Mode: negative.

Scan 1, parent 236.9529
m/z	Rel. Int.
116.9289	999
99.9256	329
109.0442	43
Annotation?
Reads as inorganic or metal-containing ion. This scan alone may not settle the call. Confidence 0.78. Observed at 15.9 min. Energy setting: 77.

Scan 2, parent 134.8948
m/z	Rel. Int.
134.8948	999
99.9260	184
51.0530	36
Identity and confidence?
Reads as inorganic or metal-containing ion. This scan alone may not settle the call. Confidence 0.78. Observed at 15.9 min. Energy setting: 77.

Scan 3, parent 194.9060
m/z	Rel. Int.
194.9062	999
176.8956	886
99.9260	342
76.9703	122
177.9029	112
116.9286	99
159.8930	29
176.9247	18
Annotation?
Reads as inorganic or metal-containing ion. Confidence 0.80. Observed at 15.9 min. Energy setting: 77.

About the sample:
Species: Escherichia coli
Acquired on: Thermo Orbitrap Exploris 240
Preparation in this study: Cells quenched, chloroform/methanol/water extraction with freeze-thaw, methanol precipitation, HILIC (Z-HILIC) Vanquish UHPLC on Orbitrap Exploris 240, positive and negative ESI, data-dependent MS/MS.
Strain: clinical isolate
Treatment: untreated growth control
Material: bacterial cell pellet
Time: 2 h
Sample: timepoint: 2h
Data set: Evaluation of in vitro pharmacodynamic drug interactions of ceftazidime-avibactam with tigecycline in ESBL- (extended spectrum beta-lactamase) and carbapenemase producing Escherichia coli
